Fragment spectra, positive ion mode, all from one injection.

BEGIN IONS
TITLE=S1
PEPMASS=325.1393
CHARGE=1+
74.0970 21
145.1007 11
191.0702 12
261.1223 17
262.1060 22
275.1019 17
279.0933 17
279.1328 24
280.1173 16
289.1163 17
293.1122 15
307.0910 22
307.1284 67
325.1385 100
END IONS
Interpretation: Best ion formula, uncertain: C15H21N2O6+. tR 99 s.

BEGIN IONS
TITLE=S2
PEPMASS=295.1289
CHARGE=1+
147.0805 9 C10H11O+
161.0958 8 C11H13O+
175.0750 8 C11H11O2+
231.1144 16
232.0966 8 C13H14NO3+
249.1228 13 C13H17N2O3+
250.1071 8 C13H16NO4+
259.1073 10 C14H15N2O3+
263.1388 9
277.0800 13
277.1176 35
277.1555 13
278.1020 12 C14H16NO5+
295.1290 100 C14H19N2O5+ (precursor)
END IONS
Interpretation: The ion is C14H19N2O5+. tR 101 s.

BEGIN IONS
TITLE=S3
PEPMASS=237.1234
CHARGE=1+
107.0857 3 C8H11+
115.9638 5
121.0644 3 C8H9O+
136.0749 3
163.0748 4 C10H11O2+
177.1018 5 C10H13N2O+
191.0691 4
191.1185 14 C11H15N2O+
192.1017 4 C11H14NO2+
205.0967 6 C11H13N2O2+
219.1134 11 C12H15N2O2+
219.1492 5
220.0959 3
237.1229 100 C12H17N2O3+ (precursor)
END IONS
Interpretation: Ion C12H17N2O3+, likely [M+H]+ of C12H16N2O3; structure open. tR 102 s.
Candidates for C12H16N2O3 [M+H]+, with the chance of each: Cyclobarbital, CCC1(C2=CCCCC2)C(=O)NC(=O)NC1=O (0.35) | not listed (0.65)

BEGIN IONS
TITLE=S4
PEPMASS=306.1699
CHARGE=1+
57.0022 1
74.0969 6 C4H12N+
82.9487 2
98.0606 2 C5H8NO+
99.0444 2 C5H7O2+
165.9255 2
174.0921 2 C11H12NO+
261.1242 3
288.1274 3
288.1604 4 C17H22NO3+
288.1937 2
289.1186 2
306.1701 100 C17H24NO4+ (precursor)
END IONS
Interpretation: Best ion formula, uncertain: C17H24NO4+. tR 94 s.

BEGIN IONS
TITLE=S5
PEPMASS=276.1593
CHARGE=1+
69.0338 2 C4H5O+
74.0968 3 C4H12N+
98.0603 2 C5H8NO+
125.0593 3 C7H9O2+
126.0558 2 C6H8NO2+
148.0757 1 C9H10NO+
150.0908 1 C9H12NO+
202.0868 2 C12H12NO2+
216.1023 2 C13H14NO2+
216.1386 2 C14H18NO+
231.1119 2
258.1129 2
258.1478 5
276.1591 100 C16H22NO3+ (precursor)
END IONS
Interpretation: Best ion formula, uncertain: C16H22NO3+. tR 95 s.

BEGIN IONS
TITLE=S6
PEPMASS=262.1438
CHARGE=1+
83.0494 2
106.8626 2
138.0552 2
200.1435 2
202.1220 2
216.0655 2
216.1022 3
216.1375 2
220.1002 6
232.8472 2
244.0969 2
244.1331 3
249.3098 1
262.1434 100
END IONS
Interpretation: Ion C15H20NO3+, likely [M+H]+ of C15H19NO3; structure open. tR 101 s.

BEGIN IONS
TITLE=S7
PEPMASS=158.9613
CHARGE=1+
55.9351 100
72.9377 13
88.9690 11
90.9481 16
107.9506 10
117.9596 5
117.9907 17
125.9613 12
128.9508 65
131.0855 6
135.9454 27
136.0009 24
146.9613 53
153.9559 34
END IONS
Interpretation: Reads as inorganic or metal-containing ion. tR 104 s.

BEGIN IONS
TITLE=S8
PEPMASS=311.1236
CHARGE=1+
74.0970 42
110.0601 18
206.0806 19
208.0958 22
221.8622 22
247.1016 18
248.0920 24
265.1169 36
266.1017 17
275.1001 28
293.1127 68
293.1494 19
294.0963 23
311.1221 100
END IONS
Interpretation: Losses from the precursor: H2O to 293.1127, CH3NO to 266.1017. Low-mass fragments fit 110.0601 C6H8NO+, 74.0970 C4H12N+. No confident formula. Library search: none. tR 97 s.

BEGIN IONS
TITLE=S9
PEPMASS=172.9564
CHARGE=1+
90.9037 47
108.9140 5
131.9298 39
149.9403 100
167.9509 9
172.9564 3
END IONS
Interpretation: Reads as inorganic or metal-containing ion. tR 103 s.

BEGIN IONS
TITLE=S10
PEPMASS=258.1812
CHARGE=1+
74.0969 14 C4H12N+
96.0813 14 C6H10N+
100.0760 16 C5H10NO+
108.0813 10 C7H10N+
112.0759 10 C6H10NO+
114.0914 100 C6H12NO+
124.0756 14 C7H10NO+
128.0707 18 C6H10NO2+
138.0915 13 C8H12NO+
194.0809 12
194.1174 13 C11H16NO2+
212.0921 12
218.9912 32
241.1535 14
END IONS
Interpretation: The ion is C12H24N3O3+. This scan alone may not settle the call. tR 100 s.

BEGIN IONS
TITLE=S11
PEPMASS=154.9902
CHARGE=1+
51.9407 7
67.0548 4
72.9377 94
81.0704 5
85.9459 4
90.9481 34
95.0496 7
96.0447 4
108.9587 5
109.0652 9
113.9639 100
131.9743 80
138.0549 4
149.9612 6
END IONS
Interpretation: Reads as inorganic or metal-containing ion. tR 97 s.

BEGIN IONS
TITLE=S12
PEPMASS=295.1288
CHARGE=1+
161.0959 9 C11H13O+
175.0746 10
217.0959 13
232.0969 11 C13H14NO3+
235.1077 10 C12H15N2O3+
249.1235 18 C13H17N2O3+
250.1050 9
259.1056 11
263.1022 21 C13H15N2O4+
277.0800 11
277.1165 32
277.1539 13
278.1023 10 C14H16NO5+
295.1284 100 C14H19N2O5+ (precursor)
END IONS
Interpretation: The ion is C14H19N2O5+. tR 96 s.

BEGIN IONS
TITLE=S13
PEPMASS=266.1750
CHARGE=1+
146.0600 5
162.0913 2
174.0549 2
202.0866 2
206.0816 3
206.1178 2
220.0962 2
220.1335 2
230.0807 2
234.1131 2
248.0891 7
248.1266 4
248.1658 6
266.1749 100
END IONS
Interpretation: Best ion formula, uncertain: C15H24NO3+. tR 97 s.

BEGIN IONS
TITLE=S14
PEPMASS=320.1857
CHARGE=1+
74.0971 9 C4H12N+
95.0499 2 C6H7O+
123.0435 2 C7H7O2+
134.0966 2 C9H12N+
154.2034 2
176.1433 6 C12H18N+
188.1071 2 C12H14NO+
217.0974 3
230.1545 6 C15H20NO+
242.1165 2
246.1483 17 C15H20NO2+
258.1490 3 C16H20NO2+
274.1073 2
320.1859 100 C18H26NO4+ (precursor)
END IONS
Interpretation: Best ion formula, uncertain: C18H26NO4+. tR 101 s.

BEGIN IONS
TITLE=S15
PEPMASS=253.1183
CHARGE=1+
107.0859 8 C8H11+
138.0914 8 C8H12NO+
147.0802 8 C10H11O+
207.1137 9 C11H15N2O2+
208.0966 13 C11H14NO3+
220.0390 10
220.0635 8
221.0916 11 C11H13N2O3+
221.1284 9
235.0724 9
235.1096 40
235.1429 10
236.0917 10 C12H14NO4+
253.1184 100 C12H17N2O4+ (precursor)
END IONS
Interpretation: Best ion formula, uncertain: C12H17N2O4+. tR 90 s.
Candidates for C12H16N2O4 [M+H]+, with the chance of each: 3-Hydroxyhexobarbital, CN1C(=O)N(O)C(=O)C(C)(C2=CCCCC2)C1=O (0.13) | 3-[4-(2,5-dioxopyrrolidin-3-yl)butyl]pyrrolidine-2,5-dione, O=C1CC(CCCCC2CC(=O)NC2=O)C(=O)N1 (0.05) | 3-ethyl-2,5-pyrazinedipropanoic acid, CCc1nc(CCC(=O)O)cnc1CCC(=O)O (0.04) | not listed (0.78)

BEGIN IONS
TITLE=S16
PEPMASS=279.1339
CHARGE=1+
122.0714 3
128.0195 3
163.0869 22 C9H11N2O+
165.1140 4
219.1119 3
219.2478 5
233.0966 3
233.1288 5 C13H17N2O2+
235.1446 3 C13H19N2O2+
247.1081 4 C13H15N2O3+
261.0869 6
261.1232 23 C14H17N2O3+
261.1591 5
279.1359 100 C14H19N2O4+ (precursor)
END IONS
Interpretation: Ion C14H19N2O4+, likely [M+H]+ of C14H18N2O4; structure open. tR 99 s.

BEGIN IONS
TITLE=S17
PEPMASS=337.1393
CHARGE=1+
74.0970 46 C4H12N+
126.0552 10 C6H8NO2+
175.0755 9 C11H11O2+
199.0757 8 C13H11O2+
261.1236 10 C14H17N2O3+
273.1198 11
277.1198 10 C14H17N2O4+
291.0938 12
291.1328 20
301.1179 12 C16H17N2O4+
305.1126 11
319.0899 14
319.1287 39 C16H19N2O5+
337.1383 100 C16H21N2O6+ (precursor)
END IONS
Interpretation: Best ion formula, uncertain: C16H21N2O6+. tR 102 s.

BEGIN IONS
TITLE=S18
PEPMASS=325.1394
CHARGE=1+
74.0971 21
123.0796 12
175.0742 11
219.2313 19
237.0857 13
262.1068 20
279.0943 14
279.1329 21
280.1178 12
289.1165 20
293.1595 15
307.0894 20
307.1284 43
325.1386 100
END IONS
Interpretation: Best ion formula, uncertain: C15H21N2O6+. tR 93 s.

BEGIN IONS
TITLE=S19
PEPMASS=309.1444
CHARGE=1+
74.0970 10 C4H12N+
147.0801 10 C10H11O+
175.0755 9 C11H11O2+
220.0958 10
246.0760 10 C13H12NO4+
263.1009 18
263.1375 9
264.0868 10 C13H14NO5+
273.1220 13
277.1183 13 C14H17N2O4+
291.0963 38
291.1331 36
292.0815 11
309.1445 100 C15H21N2O5+ (precursor)
END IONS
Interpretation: Ion C15H21N2O5+, likely [M+H]+ of C15H20N2O5; structure open. This scan alone may not settle the call. tR 104 s.

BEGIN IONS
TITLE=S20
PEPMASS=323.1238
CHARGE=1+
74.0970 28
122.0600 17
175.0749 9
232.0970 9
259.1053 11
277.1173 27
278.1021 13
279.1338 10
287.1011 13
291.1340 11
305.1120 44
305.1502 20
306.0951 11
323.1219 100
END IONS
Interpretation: Losses from the precursor: CO2 to 279.1338, CH3NO to 278.1021. Low-mass fragments fit 122.0600 C7H8NO+, 74.0970 C4H12N+. No confident formula. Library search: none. tR 93 s.

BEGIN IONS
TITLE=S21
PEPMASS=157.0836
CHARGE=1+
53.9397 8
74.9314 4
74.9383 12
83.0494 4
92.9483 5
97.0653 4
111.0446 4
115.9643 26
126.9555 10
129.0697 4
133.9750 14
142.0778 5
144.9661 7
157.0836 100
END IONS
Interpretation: Low-mass fragments fit 111.0446 C6H7O2+, 83.0494 C5H7O+. No confident formula. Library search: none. tR 100 s.

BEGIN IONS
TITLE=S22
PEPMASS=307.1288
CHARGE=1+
74.0971 36 C4H12N+
84.0813 15 C5H10N+
110.0602 7 C6H8NO+
215.1396 7
243.1698 5
245.1287 10 C14H17N2O2+
247.1116 6
261.1227 8
262.1072 5 C14H16NO4+
275.1395 5
279.1338 5 C14H19N2O4+
289.0812 7
289.1186 24 C15H17N2O4+
307.1307 100 C15H19N2O5+ (precursor)
END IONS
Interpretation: Best ion formula, uncertain: C15H19N2O5+. tR 91 s.

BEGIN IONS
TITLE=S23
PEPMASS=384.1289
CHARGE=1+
57.0707 10 C4H9+
74.0970 100 C4H12N+
219.2068 18
228.1028 6 C14H14NO2+
230.0813 7 C13H12NO3+
278.1024 6 C14H16NO5+
292.0855 6
292.1211 8
303.3254 7
320.0763 9 C15H14NO7+
320.1151 13
348.1094 10 C17H18NO7+
366.1156 11
367.1177 7
END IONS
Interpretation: Best ion formula, uncertain: C17H22NO9+. This scan alone may not settle the call. tR 104 s.

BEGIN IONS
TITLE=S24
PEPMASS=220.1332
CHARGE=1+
111.0443 2 C6H7O2+
128.0705 2 C6H10NO2+
146.0967 1 C10H12N+
160.0757 2 C10H10NO+
160.1125 1 C11H14N+
164.0703 2 C9H10NO2+
174.0914 5 C11H12NO+
174.1273 2 C12H16N+
176.1061 2
188.0706 2
192.1014 2 C11H14NO2+
202.0862 4
202.1228 2 C13H16NO+
220.1329 100 C13H18NO2+ (precursor)
END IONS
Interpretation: Best ion formula, uncertain: C13H18NO2+. tR 97 s.

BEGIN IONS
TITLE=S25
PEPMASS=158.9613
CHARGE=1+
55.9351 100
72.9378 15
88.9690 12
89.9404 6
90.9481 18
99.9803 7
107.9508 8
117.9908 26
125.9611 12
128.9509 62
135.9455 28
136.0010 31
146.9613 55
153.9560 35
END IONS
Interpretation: Reads as inorganic or metal-containing ion. tR 91 s.

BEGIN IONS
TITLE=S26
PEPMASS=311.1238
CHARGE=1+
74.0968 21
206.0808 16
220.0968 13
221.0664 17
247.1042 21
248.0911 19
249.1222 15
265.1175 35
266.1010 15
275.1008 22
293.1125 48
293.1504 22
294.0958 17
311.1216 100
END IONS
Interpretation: Low-mass fragments fit 74.0968 C4H12N+. No confident formula. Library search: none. tR 91 s.

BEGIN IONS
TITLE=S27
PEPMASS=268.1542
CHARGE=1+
74.0970 5 C4H12N+
162.0906 4
166.0864 4 C9H12NO2+
180.1009 5
190.0859 4 C11H12NO2+
190.1585 5 C13H20N+
194.0805 4
204.1011 3
208.1336 4 C12H18NO2+
220.8843 3
236.0913 4
250.1069 5
250.1799 4
268.1541 100 C14H22NO4+ (precursor)
END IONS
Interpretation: Ion C14H22NO4+, likely [M+H]+ of C14H21NO4; structure open. tR 96 s.

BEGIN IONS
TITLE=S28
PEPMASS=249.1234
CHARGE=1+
105.0702 4 C8H9+
119.0849 5 C9H11+
147.0804 4 C10H11O+
175.0741 5
203.0692 6
204.1016 4 C12H14NO2+
205.1335 5 C12H17N2O+
218.9658 5
218.9915 8
221.1289 4 C12H17N2O2+
231.0852 5
231.1129 18 C13H15N2O2+
244.0663 5
249.1239 100 C13H17N2O3+ (precursor)
END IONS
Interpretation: Best ion formula, uncertain: C13H17N2O3+. tR 102 s.

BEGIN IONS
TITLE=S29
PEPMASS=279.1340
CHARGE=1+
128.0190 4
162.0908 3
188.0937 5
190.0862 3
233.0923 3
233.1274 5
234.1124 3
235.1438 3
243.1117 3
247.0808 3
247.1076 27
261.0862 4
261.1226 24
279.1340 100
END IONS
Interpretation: Best ion formula, uncertain: C14H19N2O4+. tR 93 s.

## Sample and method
Source given for the study: environmental samples
Instrument: Q Exactive
Setting: shipboard incubation experiment
Method: LC-MS/MS positive mode, Q Exactive
Material: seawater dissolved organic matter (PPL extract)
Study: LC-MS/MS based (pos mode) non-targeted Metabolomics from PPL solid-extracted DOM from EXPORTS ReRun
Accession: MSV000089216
